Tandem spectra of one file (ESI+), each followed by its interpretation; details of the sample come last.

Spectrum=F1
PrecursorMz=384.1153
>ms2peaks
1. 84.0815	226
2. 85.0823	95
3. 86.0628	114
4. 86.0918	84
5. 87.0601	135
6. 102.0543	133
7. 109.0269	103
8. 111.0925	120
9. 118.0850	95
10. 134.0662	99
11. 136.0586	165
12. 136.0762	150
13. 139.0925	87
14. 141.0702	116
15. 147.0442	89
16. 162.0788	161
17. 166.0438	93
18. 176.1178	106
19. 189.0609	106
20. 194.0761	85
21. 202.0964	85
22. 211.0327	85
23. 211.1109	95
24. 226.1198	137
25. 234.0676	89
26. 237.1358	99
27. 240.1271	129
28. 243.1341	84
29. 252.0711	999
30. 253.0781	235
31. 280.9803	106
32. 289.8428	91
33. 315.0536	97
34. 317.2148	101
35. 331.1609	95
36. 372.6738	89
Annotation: Assigned ions: 253.0781 C6H13N4O7+, 252.0711 C8H14NO8+, 136.0762 C8H10NO+, 84.0815 C5H10N+. Tentatively S-N6-succinyladenosine, O=C(O)CC(Nc1ncnc2c1ncn2C1OC(CO)C(O)C1O)C(=O)O (C14H17N5O8, [M+H]+). Estimated probability 0.63. Retention 1.8 min.
Candidates for C14H17N5O8 [M+H]+, with the chance of each: S-N6-succinyladenosine, O=C(O)CC(Nc1ncnc2c1ncn2C1OC(CO)C(O)C1O)C(=O)O, p=0.63; other, p=0.37

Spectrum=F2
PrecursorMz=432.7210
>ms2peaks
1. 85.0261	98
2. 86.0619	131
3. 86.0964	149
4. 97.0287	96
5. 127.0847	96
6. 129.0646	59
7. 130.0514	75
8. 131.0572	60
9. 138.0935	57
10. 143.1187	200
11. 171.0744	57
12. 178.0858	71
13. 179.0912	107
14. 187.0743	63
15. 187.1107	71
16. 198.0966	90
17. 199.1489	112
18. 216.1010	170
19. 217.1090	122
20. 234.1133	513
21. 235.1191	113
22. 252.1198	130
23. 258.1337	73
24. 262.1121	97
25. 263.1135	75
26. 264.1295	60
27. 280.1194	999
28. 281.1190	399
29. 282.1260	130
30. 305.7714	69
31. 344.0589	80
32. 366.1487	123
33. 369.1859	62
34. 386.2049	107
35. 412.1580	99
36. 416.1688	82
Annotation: Small ions: 143.1187 C7H15N2O+, 97.0287 C5H5O2+, 86.0964 C5H12N+. Retention 1.8 min.

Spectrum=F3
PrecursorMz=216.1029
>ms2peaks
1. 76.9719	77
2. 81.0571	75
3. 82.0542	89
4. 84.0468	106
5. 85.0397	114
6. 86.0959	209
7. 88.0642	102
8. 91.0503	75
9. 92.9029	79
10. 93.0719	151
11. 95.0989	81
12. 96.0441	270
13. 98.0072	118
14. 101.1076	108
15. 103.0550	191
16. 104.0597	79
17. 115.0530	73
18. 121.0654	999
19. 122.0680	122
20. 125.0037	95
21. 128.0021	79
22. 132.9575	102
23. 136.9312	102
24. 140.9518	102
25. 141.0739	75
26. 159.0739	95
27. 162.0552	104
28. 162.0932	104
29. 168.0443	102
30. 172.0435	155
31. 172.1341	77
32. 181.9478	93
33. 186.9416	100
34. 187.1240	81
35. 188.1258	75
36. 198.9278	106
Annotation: Ion formula C13H14NO2+; adduct and structure open. A better scan would help confirm this. Retention 1.9 min.

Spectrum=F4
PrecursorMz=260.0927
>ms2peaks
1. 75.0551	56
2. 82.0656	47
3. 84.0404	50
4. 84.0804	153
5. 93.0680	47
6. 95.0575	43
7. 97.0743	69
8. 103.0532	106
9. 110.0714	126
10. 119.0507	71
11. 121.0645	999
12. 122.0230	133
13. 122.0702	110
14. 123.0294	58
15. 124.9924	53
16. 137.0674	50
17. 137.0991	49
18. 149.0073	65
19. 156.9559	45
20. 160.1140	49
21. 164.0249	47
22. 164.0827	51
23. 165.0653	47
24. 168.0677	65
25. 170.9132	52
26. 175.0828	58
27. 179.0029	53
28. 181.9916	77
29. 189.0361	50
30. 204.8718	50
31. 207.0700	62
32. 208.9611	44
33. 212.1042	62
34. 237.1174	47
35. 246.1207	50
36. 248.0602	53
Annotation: Fragments: 122.0230 C6H4NO2+, 121.0645 C8H9O+, 103.0532 C8H7+. Tentative composition C14H14NO4+. Estimated probability 0.55. Retention 1.9 min.

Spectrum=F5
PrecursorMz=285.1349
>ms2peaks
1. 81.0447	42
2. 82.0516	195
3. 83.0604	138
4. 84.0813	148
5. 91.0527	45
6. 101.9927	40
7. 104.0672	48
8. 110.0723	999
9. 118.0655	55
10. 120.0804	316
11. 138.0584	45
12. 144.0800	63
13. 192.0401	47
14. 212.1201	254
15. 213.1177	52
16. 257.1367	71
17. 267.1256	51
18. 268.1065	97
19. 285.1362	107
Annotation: Tentatively CYCLO(-HIS-PHE), O=C1NC(Cc2cnc[nH]2)C(=O)NC1Cc1ccccc1 or a related isomer (C15H16N4O2, [M+H]+). Estimated probability 0.64. Retention 1.9 min.
Candidates, with the chance of each: CYCLO(-HIS-PHE), O=C1NC(Cc2cnc[nH]2)C(=O)NC1Cc1ccccc1 as [M+H]+, p=0.64; Phe-his, NC(Cc1ccccc1)C(=O)NC(Cc1cnc[nH]1)C(=O)O as [M+H-H2O]+, p=0.09; other, p=0.27

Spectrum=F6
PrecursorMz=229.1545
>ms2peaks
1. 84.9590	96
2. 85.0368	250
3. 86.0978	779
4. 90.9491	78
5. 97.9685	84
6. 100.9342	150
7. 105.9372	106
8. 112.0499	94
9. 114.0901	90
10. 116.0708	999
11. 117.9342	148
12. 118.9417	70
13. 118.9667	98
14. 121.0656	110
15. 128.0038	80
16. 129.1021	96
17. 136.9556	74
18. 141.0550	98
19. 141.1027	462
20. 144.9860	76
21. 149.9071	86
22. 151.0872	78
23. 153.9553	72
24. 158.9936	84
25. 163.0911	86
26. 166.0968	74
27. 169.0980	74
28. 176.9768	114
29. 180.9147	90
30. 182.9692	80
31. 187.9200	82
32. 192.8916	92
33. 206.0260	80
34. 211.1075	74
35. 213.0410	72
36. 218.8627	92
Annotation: Fragments: 141.1027 C7H13N2O+, 121.0656 C8H9O+, 116.0708 C5H10NO2+. Tentatively H-Ile-Pro-OH, CCC(C)C(N)C(=O)N1CCCC1C(=O)O or a related isomer (C11H20N2O3, [M+H]+). Class: Carboxylic acids and derivatives. Estimated probability 0.56. Retention 2.0 min.
Candidates for C11H20N2O3 [M+H]+, with the chance of each: H-Ile-Pro-OH, CCC(C)C(N)C(=O)N1CCCC1C(=O)O, p=0.23; Leucylproline, CC(C)CC(N)C(=O)N1CCCC1C(=O)O, p=0.05; other, p=0.72

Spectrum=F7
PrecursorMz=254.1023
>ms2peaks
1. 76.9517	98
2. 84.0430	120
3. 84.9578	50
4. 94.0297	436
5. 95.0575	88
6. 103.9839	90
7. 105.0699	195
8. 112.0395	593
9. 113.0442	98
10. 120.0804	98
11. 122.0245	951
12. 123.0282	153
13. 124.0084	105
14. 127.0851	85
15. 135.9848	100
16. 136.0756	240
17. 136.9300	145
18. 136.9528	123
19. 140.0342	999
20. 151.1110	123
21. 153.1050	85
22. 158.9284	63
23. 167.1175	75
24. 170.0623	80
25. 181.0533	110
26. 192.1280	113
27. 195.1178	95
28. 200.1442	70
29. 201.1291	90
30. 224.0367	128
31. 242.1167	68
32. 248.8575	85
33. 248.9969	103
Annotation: Peaks explained: 140.0342 C6H6NO3+, 136.0756 C8H10NO+, 122.0245 C6H4NO2+, 112.0395 C5H6NO2+, 105.0699 C8H9+, 94.0297 C5H4NO+. C12H16NO5+; most likely C12H15NO5 as [M+H]+. No structure assigned. Estimated probability 0.82. Retention 2.0 min.

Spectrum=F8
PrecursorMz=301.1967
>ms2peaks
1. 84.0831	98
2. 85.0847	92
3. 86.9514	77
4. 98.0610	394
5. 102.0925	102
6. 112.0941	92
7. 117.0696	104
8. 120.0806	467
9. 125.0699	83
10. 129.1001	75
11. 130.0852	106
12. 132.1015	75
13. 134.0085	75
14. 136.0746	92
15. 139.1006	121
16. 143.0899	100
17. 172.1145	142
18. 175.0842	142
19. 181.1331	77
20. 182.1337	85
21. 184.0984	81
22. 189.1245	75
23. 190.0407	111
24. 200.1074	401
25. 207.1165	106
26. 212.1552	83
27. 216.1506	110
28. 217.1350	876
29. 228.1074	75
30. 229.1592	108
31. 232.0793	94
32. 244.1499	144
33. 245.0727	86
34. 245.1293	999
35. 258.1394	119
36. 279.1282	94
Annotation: Small ions: 117.0696 C9H9+, 98.0610 C5H8NO+. Retention 2.0 min.

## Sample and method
Organism or sample type: Cutibacterium acnes
Acquired on: maXis
Preparation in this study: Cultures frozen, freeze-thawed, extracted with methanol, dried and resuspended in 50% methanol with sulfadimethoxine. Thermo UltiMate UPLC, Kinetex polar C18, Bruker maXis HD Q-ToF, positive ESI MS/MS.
Run details: time: 72 h anaerobic incubation; extract: methanol; material: bacterial culture; strain: Propionibacterium acnes HL002PA1; medium: fecal culture medium with bile salts; method: polar C18 reverse phase, positive ESI, maXis Q-ToF
Dataset: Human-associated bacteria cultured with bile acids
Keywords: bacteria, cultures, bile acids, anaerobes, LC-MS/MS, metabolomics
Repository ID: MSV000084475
